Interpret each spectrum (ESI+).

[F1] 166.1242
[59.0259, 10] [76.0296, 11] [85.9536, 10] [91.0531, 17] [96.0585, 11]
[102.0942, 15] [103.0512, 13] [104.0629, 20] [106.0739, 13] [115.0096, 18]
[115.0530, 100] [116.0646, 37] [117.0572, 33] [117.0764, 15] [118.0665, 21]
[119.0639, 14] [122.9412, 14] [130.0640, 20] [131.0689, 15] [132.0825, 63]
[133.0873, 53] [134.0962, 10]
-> Composition C10H16NO+; not identified further. Some main peaks are unassigned, so the spectrum may be mixed. Retention 1.8 min.

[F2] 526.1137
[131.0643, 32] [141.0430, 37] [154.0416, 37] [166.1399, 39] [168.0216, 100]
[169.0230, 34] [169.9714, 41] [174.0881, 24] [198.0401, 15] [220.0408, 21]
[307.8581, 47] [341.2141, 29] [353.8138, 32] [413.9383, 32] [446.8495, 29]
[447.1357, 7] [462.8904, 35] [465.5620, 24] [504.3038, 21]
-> Tentatively cefotiam, CN(C)CCn1nnnc1SCC1=C(C(=O)O)N2C(=O)C(NC(=O)Cc3csc(=N)[nH]3)C2SC1 or a related isomer (C18H23N9O4S3, [M+H]+). Retention 1.8 min.
Possible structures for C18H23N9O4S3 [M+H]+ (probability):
  0.47 cefotiam, CN(C)CCn1nnnc1SCC1=C(C(=O)O)N2C(=O)C(NC(=O)Cc3csc(=N)[nH]3)C2SC1
  0.53 other
Annotated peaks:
  131.0643 = C5H11N2S+
  154.0416 = C6H8N3S+
  168.0216 = C6H6N3OS+
  169.9714 = C6H4NOS2+
  447.1357 = C18H23N8O2S2+ (HNO2S lost)

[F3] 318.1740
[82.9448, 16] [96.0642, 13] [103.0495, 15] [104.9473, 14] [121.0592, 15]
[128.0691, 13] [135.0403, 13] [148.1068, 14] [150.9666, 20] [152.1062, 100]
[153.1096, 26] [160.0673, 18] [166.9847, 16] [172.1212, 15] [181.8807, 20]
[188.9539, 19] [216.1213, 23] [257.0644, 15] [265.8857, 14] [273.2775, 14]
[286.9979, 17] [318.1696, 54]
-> Ion formula probably C18H24NO4+. This scan alone may not settle the call. Some main peaks are unassigned, so the spectrum may be mixed. Retention 2.8 min.

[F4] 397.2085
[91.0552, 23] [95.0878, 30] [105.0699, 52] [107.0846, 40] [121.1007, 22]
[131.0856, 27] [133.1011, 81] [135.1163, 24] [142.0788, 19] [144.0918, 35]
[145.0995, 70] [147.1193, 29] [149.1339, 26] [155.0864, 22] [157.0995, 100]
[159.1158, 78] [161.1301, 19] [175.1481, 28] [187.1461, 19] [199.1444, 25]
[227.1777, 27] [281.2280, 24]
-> Tentatively pregnenolone sulfate, CC(=O)C1CCC2C3CC=C4CC(OS(=O)(=O)O)CCC4(C)C3CCC12C or a related isomer (C21H32O5S, [M+H]+). Retention 4.8 min.
Possible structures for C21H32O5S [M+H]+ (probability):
  0.10 pregnenolone sulfate, CC(=O)C1CCC2C3CC=C4CC(OS(=O)(=O)O)CCC4(C)C3CCC12C
  0.90 other
Annotated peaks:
  91.0552 = C7H7+
  105.0699 = C8H9+
  107.0846 = C8H11+
  121.1007 = C9H13+
  131.0856 = C10H11+
  133.1011 = C10H13+
  135.1163 = C10H15+
  145.0995 = C11H13+
  147.1193 = C8H19S+
  149.1339 = C11H17+
  155.0864 = C12H11+
  157.0995 = C12H13+
  159.1158 = C12H15+
  161.1301 = C12H17+
  175.1481 = C13H19+
  187.1461 = C14H19+
  227.1777 = C17H23+ (C4H10O5S lost)
  281.2280 = C18H33S+ (C3O5 lost)

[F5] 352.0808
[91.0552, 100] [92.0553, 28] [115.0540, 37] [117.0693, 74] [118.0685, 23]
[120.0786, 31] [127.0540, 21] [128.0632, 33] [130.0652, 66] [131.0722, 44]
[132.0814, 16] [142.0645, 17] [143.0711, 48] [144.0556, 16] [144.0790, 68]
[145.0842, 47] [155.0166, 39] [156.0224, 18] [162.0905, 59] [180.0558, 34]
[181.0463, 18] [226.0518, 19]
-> Tentatively TPCK, Cc1ccc(S(=O)(=O)NC(Cc2ccccc2)C(=O)CCl)cc1 (C17H18ClNO3S, [M+H]+). Retention 5.3 min.
Possible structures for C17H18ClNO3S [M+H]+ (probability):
  0.58 TPCK, Cc1ccc(S(=O)(=O)NC(Cc2ccccc2)C(=O)CCl)cc1
  0.42 other
Annotated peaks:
  91.0552 = C7H7+
  115.0540 = C9H7+
  117.0693 = C9H9+
  118.0685 = C5H12NS+
  120.0786 = C8H10N+
  127.0540 = C10H7+
  130.0652 = C9H8N+
  132.0814 = C9H10N+
  142.0645 = C10H8N+
  143.0711 = C7H11O3+
  144.0556 = C7H11ClN+
  144.0790 = C10H10N+
  145.0842 = C7H13O3+
  155.0166 = C7H7O2S+ (C10H12ClNO lost)
  162.0905 = C10H12NO+ (C7H7ClO2S lost)
  180.0558 = C10H11ClN+ (C7H8O3S lost)
  181.0463 = C7H14ClOS+ (C10H5NO2 lost)

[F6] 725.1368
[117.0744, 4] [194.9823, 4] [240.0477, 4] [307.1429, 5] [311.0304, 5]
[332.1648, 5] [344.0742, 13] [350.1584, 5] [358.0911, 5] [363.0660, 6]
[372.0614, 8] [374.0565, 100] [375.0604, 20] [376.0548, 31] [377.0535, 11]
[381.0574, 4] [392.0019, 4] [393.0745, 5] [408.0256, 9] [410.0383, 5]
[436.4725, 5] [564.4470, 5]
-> Tentatively TPCK, Cc1ccc(S(=O)(=O)NC(Cc2ccccc2)C(=O)CCl)cc1 or a related isomer (C17H18ClNO3S, [2M+Na]+). This ion alone may not settle the call. Retention 5.4 min.
Annotated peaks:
  117.0744 = C6H13S+

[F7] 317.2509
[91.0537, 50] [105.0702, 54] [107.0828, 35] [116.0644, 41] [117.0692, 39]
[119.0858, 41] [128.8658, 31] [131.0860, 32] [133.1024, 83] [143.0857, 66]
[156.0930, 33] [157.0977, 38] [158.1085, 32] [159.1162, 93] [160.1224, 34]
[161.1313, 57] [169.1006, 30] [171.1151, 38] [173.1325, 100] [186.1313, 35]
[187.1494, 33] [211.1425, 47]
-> Ion formula probably C21H33O2+. Retention 5.6 min.
Possible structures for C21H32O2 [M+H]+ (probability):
  0.20 5beta-pregnan-3,20-dione, CC(=O)C1CCC2C3CCC4CC(=O)CCC4(C)C3CCC12C
  0.80 other
Annotated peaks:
  91.0537 = C7H7+
  105.0702 = C8H9+
  117.0692 = C9H9+
  119.0858 = C9H11+ (C12H22O2 lost)
  131.0860 = C10H11+ (C11H22O2 lost)
  133.1024 = C10H13+ (C11H20O2 lost)
  143.0857 = C11H11+ (C10H22O2 lost)
  159.1162 = C12H15+ (C9H18O2 lost)
  161.1313 = C12H17+ (C9H16O2 lost)
  169.1006 = C13H13+ (C8H20O2 lost)
  171.1151 = C13H15+ (C8H18O2 lost)
  173.1325 = C13H17+ (C8H16O2 lost)
  187.1494 = C14H19+ (C7H14O2 lost)

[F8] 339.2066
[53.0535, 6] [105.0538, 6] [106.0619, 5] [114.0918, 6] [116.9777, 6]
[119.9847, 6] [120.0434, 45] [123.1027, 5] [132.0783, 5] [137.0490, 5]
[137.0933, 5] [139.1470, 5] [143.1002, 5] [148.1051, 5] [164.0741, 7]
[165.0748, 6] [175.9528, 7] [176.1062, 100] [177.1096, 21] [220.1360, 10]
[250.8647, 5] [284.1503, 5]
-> Ion formula probably C21H27N2O2+. Retention 6.3 min.
Annotated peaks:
  114.0918 = C6H12NO+
  120.0434 = C7H6NO+
  139.1470 = C10H19+
  176.1062 = C11H14NO+ (C10H13NO lost)

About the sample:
Instrument: maXis
Study design: A library of known pharmacologically active compounds was pooled by plate row and analysed by LC-MS/MS to build reference spectra for a spectral library. Each run holds a pool of compounds from one library stock plate, with no biological comparison.
Preparation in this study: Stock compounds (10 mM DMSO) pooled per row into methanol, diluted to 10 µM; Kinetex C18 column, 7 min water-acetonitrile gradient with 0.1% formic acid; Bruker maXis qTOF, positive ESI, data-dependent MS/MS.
Run type: standard
Extract: methanol
Dose: 10 µM
Title: NIH Pharmacologically Active Library
MassIVE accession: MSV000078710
